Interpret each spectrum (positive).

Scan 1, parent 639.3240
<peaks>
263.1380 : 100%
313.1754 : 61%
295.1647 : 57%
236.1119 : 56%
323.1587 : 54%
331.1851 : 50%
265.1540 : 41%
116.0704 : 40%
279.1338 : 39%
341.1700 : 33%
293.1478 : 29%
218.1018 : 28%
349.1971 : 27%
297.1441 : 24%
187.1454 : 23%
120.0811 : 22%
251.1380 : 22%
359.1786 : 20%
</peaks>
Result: Ion formula probably C30H47N4O11+. Estimated probability 0.64. tR 3.6 min.
Peak formulas, by exact mass: 116.0704 C5H10NO2+ | 120.0811 C8H10N+ | 218.1018 C9H16NO5+ | 236.1119 C9H18NO6+ | 251.1380 C13H19N2O3+ | 263.1380 C14H19N2O3+ | 265.1540 C14H21N2O3+ | 279.1338 C14H19N2O4+ | 293.1478 C15H21N2O4+ | 295.1647 C15H23N2O4+ | 297.1441 C14H21N2O5+ | 313.1754 C15H25N2O5+ | 323.1587 C16H23N2O5+ | 331.1851 C15H27N2O6+ | 341.1700 C16H25N2O6+ | 349.1971 C15H29N2O7+ | 359.1786 C16H27N2O7+
Chance of each structure for C30H46N4O11 [M+H]+: CC(C)CC(NC(=O)C(NCC(=O)C(O)C(O)C(O)CO)C(C)O)C(=O)NC(Cc1ccccc1)C(=O)N1CCCC1C(=O)O (in silico) 0.14 | something else 0.86

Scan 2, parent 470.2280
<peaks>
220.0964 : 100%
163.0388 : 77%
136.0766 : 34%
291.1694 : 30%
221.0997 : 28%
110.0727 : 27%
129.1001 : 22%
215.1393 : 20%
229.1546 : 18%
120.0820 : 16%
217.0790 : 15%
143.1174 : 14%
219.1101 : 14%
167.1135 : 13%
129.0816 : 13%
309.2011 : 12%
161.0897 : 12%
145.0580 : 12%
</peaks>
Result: [M+H]+ of C25H31N3O6; a weak lead is Di-caffeoyl-spermidine, O=C(C=Cc1ccc(O)c(O)c1)NCCCCNCCCNC(=O)C=Cc1ccc(O)c(O)c1 or something close to it. Estimated probability 0.53. tR 3.4 min.
Peak formulas, by exact mass: 143.1174 C7H15N2O+ | 163.0388 C9H7O3+ | 215.1393 C10H19N2O3+ | 220.0964 C12H14NO3+ | 229.1546 C11H21N2O3+ | 291.1694 C16H23N2O3+
Chance of each structure for C25H31N3O6 [M+H]+: Di-caffeoyl-spermidine, O=C(C=Cc1ccc(O)c(O)c1)NCCCCNCCCNC(=O)C=Cc1ccc(O)c(O)c1 0.08 | NCCCCN(CCCNC(=O)C=Cc1ccc(O)c(O)c1)C(=O)C=Cc1ccc(O)c(O)c1 0.06 | COc1cc2c(cc1OC)CN(C(=O)NC(C(=O)NCc1ccc3c(c1)OCO3)C(C)C)CC2 0.04 | NCCCCNCCCN(C(=O)C=Cc1ccc(O)c(O)c1)C(=O)C=Cc1ccc(O)c(O)c1 0.04 | COc1cc2c(cc1OC)CN(C(=O)NC(C(=O)Nc1ccc3c(c1)OCCO3)C(C)C)CC2 0.03 | something else 0.75

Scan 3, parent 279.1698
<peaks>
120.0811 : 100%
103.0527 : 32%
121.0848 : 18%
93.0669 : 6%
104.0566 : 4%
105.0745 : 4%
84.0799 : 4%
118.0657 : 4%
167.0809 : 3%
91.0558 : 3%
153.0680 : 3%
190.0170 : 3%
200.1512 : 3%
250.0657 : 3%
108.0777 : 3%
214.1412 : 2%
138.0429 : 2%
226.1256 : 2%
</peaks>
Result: Ion C15H23N2O3+, likely [M+H]+ of C15H22N2O3; structure open. This scan alone may not settle the call. Estimated probability 0.77. tR 3.2 min.
Peak formulas, by exact mass: 120.0811 C8H10N+

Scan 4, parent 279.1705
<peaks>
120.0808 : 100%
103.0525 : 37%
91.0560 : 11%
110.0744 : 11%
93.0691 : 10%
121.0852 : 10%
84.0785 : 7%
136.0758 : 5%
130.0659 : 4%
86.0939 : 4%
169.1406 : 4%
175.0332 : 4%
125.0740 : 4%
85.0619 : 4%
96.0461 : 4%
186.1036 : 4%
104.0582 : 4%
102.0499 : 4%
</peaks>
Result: Ion C15H23N2O3+, likely [M+H]+ of C15H22N2O3; structure open. This scan alone may not settle the call. Estimated probability 0.77. tR 3.3 min.
Peak formulas, by exact mass: 93.0691 C7H9+ | 120.0808 C8H10N+ | 136.0758 C8H10NO+

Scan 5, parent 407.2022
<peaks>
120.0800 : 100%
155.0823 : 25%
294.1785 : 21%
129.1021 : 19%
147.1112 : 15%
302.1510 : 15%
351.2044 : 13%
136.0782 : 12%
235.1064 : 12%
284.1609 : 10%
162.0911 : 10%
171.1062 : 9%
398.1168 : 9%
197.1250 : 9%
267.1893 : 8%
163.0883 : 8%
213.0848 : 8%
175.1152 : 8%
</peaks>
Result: Low-mass fragments fit 129.1021 C6H13N2O+, 120.0800 C8H10N+. Possible markers: 120.0800 (phenylalanine immonium). tR 4.0 min.

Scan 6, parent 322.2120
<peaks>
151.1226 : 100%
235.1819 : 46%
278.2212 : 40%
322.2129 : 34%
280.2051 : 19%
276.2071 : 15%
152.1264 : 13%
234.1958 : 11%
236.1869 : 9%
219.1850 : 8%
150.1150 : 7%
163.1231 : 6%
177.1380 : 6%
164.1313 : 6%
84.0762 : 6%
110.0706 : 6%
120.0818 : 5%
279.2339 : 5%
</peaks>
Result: Ion C17H28N3O3+, likely [M+H]+ of C17H27N3O3; structure open. This scan alone may not settle the call. Estimated probability 0.75. tR 2.9 min.
Peak formulas, by exact mass: 110.0706 C5H8N3+ | 151.1226 C9H15N2+ | 163.1231 C10H15N2+ | 177.1380 C11H17N2+ | 219.1850 C14H23N2+ | 234.1958 C14H24N3+ (loss of C3H4O3) | 276.2071 C16H26N3O+ (loss of CH2O2) | 278.2212 C16H28N3O+ (loss of CO2) | 322.2129 C17H28N3O3+ (precursor)

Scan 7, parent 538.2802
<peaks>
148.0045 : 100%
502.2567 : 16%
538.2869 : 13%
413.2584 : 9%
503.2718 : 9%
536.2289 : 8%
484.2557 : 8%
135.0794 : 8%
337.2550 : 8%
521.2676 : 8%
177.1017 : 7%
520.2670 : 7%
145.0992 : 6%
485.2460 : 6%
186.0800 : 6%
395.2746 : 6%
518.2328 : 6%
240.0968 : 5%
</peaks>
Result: Ion C26H45NNaO7S+, likely [M+Na]+ of C26H45NO7S; structure open. tR 4.3 min.

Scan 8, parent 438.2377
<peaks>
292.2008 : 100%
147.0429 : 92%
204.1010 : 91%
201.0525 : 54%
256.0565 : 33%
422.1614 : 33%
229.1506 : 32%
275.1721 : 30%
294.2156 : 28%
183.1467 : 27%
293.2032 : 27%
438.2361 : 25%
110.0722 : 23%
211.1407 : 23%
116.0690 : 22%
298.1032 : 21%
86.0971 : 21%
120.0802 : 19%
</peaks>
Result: Tentatively Dicoumaroyl Spermidine, O=C(C=Cc1ccc(O)cc1)NCCCCNCCCNC(=O)C=Cc1ccc(O)cc1 (C25H31N3O4, [M+H]+). Estimated probability 0.53. tR 3.7 min.
Peak formulas, by exact mass: 86.0971 C5H12N+ | 120.0802 C8H10N+ | 147.0429 C9H7O2+ | 201.0525 C10H7N3O2+• | 204.1010 C12H14NO2+ | 292.2008 C16H26N3O2+ | 438.2361 C25H32N3O4+ (precursor)
Chance of each structure for C25H31N3O4 [M+H]+: Dicoumaroyl Spermidine, O=C(C=Cc1ccc(O)cc1)NCCCCNCCCNC(=O)C=Cc1ccc(O)cc1 0.53 | something else 0.47

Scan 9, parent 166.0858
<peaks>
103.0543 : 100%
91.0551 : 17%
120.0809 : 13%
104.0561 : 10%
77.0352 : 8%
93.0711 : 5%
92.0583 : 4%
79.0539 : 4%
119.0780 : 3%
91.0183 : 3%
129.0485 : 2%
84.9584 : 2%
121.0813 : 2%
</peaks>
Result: [M+H]+ of C9H11NO2; a weak lead is Phenylalanine, NC(Cc1ccccc1)C(=O)O or something close to it. This scan alone may not settle the call. Estimated probability 0.50. tR 1.0 min.
Peak formulas, by exact mass: 79.0539 C6H7+ (loss of C3H5NO2) | 103.0543 C8H7+ (loss of CH5NO2) | 120.0809 C8H10N+ (loss of CH2O2)
Chance of each structure for C9H11NO2 [M+H]+: Phenylalanine, NC(Cc1ccccc1)C(=O)O 0.29 | something else 0.71

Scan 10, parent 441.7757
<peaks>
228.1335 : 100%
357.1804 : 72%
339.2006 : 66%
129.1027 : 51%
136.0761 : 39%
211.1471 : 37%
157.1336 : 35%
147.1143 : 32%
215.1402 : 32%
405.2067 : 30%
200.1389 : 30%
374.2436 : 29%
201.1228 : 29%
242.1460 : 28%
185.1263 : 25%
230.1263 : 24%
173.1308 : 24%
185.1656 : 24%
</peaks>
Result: Low-mass fragments fit 157.1336 C8H17N2O+. tR 3.3 min.

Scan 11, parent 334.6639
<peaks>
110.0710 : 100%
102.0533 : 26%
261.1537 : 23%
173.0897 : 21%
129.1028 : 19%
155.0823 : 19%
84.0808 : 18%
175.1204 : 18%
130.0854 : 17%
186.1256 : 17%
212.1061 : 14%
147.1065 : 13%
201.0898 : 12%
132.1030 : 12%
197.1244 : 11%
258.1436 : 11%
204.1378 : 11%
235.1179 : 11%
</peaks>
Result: Low-mass fragments fit 110.0710 C5H8N3+, 84.0808 C5H10N+. Possible markers: 110.0710 (histidine immonium), 84.0808 (lysine or pipecolate immonium). tR 2.5 min.

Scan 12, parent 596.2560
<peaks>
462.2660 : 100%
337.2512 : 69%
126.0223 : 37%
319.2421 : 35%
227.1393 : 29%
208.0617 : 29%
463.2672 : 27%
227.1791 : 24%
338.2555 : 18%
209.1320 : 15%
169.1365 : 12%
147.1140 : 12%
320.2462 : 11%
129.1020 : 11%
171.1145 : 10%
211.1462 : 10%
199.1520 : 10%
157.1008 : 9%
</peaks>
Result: Ion formula probably C26H46NO10S2+. This scan alone may not settle the call. Estimated probability 0.72. tR 4.2 min.
Peak formulas, by exact mass: 126.0223 C2H8NO3S+ | 157.1008 C12H13+ | 209.1320 C16H17+ | 227.1791 C17H23+ | 319.2421 C24H31+ | 337.2512 C24H33O+ | 462.2660 C22H40NO9+
Chance of each structure for C26H45NO10S2 [M+H]+: 3-Sulfocholyltaurine, CC(CCC(=O)NCCS(=O)(=O)O)C1CCC2C3C(O)CC4CC(OS(=O)(=O)O)CCC4(C)C3CC(O)C12C 0.10 | CC(CCC(=O)NCCS(=O)(=O)O)C1CCC2C3C(OS(=O)(=O)O)CC4CC(O)CCC4(C)C3CC(O)C12C 0.03 | something else 0.87

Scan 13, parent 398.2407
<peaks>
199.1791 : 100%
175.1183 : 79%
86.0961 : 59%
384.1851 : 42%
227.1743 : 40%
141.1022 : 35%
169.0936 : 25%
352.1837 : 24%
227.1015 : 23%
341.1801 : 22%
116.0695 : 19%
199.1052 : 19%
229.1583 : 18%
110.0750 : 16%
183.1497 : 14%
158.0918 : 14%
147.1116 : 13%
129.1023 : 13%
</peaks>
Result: Low-mass fragments fit 158.0918 C6H12N3O2+, 147.1116 C6H15N2O2+, 141.1022 C7H13N2O+, 129.1023 C6H13N2O+, 116.0695 C5H10NO2+, 86.0961 C5H12N+. Possible markers: 86.0961 (leucine or isoleucine immonium). tR 3.0 min.

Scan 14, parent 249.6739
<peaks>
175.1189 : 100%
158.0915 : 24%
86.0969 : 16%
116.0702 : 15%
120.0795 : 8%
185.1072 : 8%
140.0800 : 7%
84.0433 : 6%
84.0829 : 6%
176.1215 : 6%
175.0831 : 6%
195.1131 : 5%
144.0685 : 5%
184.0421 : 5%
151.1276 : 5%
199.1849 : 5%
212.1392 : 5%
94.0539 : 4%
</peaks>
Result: No annotation. tR 2.8 min.

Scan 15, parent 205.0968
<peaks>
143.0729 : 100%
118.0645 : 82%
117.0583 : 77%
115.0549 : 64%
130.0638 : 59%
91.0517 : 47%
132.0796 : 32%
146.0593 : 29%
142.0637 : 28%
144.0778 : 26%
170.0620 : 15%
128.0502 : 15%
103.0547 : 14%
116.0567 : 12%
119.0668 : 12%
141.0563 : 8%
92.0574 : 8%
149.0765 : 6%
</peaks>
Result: Ion formula C11H13N2O2+; adduct and structure open. This scan alone may not settle the call. Estimated probability 0.90. tR 2.3 min.
Peak formulas, by exact mass: 103.0547 C8H7+ | 118.0645 C8H8N+ (loss of C3H5NO2) | 130.0638 C9H8N+ (loss of C2H5NO2) | 132.0796 C9H10N+ (loss of C2H3NO2) | 143.0729 C10H9N+• | 146.0593 C9H8NO+ (loss of C2H5NO)

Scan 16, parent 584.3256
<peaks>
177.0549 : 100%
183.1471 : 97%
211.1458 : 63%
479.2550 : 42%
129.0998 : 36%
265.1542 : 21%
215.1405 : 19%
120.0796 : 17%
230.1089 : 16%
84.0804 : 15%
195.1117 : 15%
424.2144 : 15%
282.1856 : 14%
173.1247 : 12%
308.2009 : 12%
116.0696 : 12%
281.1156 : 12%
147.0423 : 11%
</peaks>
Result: Low-mass fragments fit 120.0796 C8H10N+, 116.0696 C5H10NO2+, 84.0804 C5H10N+. Possible markers: 120.0796 (phenylalanine immonium), 84.0804 (lysine or pipecolate immonium). tR 3.8 min.

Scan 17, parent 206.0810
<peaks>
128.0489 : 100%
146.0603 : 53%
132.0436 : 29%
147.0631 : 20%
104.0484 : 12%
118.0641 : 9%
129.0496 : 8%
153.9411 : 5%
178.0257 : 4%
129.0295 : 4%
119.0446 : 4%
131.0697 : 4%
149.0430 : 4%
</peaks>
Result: Tentatively Methyl oxindole-3-acetate, COC(=O)CC1C(=O)Nc2ccccc21 (C11H11NO3, [M+H]+). Class: Indoles and derivatives. Estimated probability 0.67. tR 3.9 min.
Peak formulas, by exact mass: 104.0484 C7H6N+ | 118.0641 C8H8N+ (loss of C3H4O3) | 128.0489 C9H6N+ (loss of C2H6O3) | 132.0436 C8H6NO+ (loss of C3H6O2) | 146.0603 C9H8NO+ (loss of C2H4O2)
Chance of each structure for C11H11NO3 [M+H]+: Methyl oxindole-3-acetate, COC(=O)CC1C(=O)Nc2ccccc21 0.67 | 2-(4-oxo-2,3-dihydro-1H-quinolin-2-yl)acetic acid, O=C(O)CC1CC(=O)c2ccccc2N1 0.04 | something else 0.29

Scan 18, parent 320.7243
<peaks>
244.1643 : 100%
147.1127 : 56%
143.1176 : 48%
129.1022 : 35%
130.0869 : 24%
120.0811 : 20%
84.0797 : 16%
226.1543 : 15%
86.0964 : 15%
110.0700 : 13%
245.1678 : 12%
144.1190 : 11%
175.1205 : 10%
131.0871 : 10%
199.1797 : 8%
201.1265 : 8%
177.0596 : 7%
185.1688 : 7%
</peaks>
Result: Low-mass fragments fit 120.0811 C8H10N+, 86.0964 C5H12N+, 84.0797 C5H10N+. Possible markers: 120.0811 (phenylalanine immonium), 84.0797 (lysine or pipecolate immonium). tR 3.3 min.

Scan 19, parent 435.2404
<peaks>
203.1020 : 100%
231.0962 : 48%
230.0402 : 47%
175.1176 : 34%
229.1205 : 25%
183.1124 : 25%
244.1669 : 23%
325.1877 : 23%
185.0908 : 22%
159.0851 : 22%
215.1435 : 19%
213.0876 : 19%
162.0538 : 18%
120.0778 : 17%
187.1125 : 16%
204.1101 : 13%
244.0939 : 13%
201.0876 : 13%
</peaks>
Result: No confident match or formula. tR 2.8 min.

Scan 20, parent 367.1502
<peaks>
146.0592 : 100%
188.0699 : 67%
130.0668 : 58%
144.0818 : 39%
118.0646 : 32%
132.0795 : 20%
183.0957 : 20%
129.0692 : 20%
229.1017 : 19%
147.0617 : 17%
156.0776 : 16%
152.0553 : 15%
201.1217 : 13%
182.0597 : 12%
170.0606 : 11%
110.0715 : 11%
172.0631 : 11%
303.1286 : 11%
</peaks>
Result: [M+H]+ of C17H22N2O7; probably 1-beta-D-Glucopyranosyl-L-tryptophan, NC(Cc1cn(C2OC(CO)C(O)C(O)C2O)c2ccccc12)C(=O)O or a near isomer. Class: Nucleoside and nucleotide analogues. Estimated probability 0.82. tR 2.3 min.
Peak formulas, by exact mass: 118.0646 C8H8N+ | 129.0692 C10H9+ | 132.0795 C9H10N+ | 146.0592 C9H8NO+ | 152.0553 C4H10NO5+ | 172.0631 C10H8N2O+• | 182.0597 C12H8NO+ | 188.0699 C11H10NO2+ | 201.1217 C9H17N2O3+ | 229.1017 C6H17N2O7+
Chance of each structure for C17H22N2O7 [M+H]+: 1-beta-D-Glucopyranosyl-L-tryptophan, NC(Cc1cn(C2OC(CO)C(O)C(O)C2O)c2ccccc12)C(=O)O 0.33 | Tryptophan 2-C-mannoside, NC(Cc1c(C2OC(CO)C(O)C(O)C2O)[nH]c2ccccc12)C(=O)O 0.25 | NC(Cc1c[nH]c2ccccc12)C(=O)OC1C(O)OC(CO)C(O)C1O 0.05 | O=C(O)C(Cc1c[nH]c2ccccc12)NC1OC(CO)C(O)C(O)C1O 0.03 | something else 0.34

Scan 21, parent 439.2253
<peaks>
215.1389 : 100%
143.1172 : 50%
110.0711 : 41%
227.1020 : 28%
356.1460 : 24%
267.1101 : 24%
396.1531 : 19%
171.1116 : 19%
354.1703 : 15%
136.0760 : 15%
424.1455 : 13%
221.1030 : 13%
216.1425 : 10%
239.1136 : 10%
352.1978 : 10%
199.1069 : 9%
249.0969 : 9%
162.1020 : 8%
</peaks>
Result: Low-mass fragments fit 162.1020 C9H12N3+, 136.0760 C8H10NO+. tR 2.9 min.

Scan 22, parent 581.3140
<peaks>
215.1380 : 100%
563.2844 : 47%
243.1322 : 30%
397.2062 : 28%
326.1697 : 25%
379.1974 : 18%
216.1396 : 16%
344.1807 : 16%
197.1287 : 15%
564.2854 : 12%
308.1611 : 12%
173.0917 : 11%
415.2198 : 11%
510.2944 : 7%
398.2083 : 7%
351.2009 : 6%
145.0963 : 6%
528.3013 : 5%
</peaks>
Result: Low-mass fragments fit 173.0917 C7H13N2O3+, 145.0963 C6H13N2O2+. Ranked ion formulas (unconfirmed): C28H45N4O9+ (88% of fragment height). tR 3.5 min.

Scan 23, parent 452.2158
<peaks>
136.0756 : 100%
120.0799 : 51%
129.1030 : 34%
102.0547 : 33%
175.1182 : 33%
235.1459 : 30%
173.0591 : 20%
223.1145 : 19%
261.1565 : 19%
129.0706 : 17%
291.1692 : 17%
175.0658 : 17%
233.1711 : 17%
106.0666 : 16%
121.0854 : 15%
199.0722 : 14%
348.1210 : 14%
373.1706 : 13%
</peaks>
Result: Low-mass fragments fit 136.0756 C8H10NO+, 120.0799 C8H10N+, 102.0547 C4H8NO2+. Possible markers: 136.0756 (tyrosine immonium), 120.0799 (phenylalanine immonium). tR 2.9 min.

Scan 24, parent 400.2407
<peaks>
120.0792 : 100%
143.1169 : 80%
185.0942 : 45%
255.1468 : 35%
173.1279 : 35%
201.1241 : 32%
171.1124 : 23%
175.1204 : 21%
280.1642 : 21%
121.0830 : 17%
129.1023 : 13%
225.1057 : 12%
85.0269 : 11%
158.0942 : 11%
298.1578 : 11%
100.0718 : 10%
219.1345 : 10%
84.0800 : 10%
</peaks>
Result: Low-mass fragments fit 171.1124 C8H15N2O2+, 129.1023 C6H13N2O+, 84.0800 C5H10N+. tR 4.2 min.

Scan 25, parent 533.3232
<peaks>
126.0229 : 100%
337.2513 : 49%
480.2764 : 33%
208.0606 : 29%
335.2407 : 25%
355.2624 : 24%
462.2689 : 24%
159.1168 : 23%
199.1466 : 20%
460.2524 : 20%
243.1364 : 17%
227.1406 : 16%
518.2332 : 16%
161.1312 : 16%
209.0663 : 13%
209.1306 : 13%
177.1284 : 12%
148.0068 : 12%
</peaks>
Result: Ion formula C26H49N2O7S+; adduct and structure open. Estimated probability 0.99. tR 4.3 min.
Peak formulas, by exact mass: 148.0068 C4H6NO3S+ | 159.1168 C12H15+ | 161.1312 C12H17+ | 199.1466 C15H19+ | 208.0606 C10H10NO4+ | 209.1306 C8H21N2O2S+ | 243.1364 C16H19O2+ | 355.2624 C24H35O2+ | 480.2764 C26H42NO5S+ (loss of 2 H2O + NH3)

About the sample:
Organism or sample type: Mus musculus
Acquired on: maXis
Study design: Antibiotic-treated mice were gavaged with individual bile acids (glycocholic, taurocholic, tyrosocholic, or a phenylalanocholic/leucocholic/tyrosocholic mix) or vehicle. Tissues and blood from many body sites were profiled by LC-MS to map bile acid distribution.
Extract: methanol-water (7:3)
Health: healthy
Material: colon
Background: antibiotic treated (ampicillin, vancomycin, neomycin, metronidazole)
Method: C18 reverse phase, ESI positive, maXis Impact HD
Treatment: gavage of Glycocholic acid
Study: Antibiotic Mice All Tissue
Tags: Antibiotics, Bile Acids, Mice tissue
Accession: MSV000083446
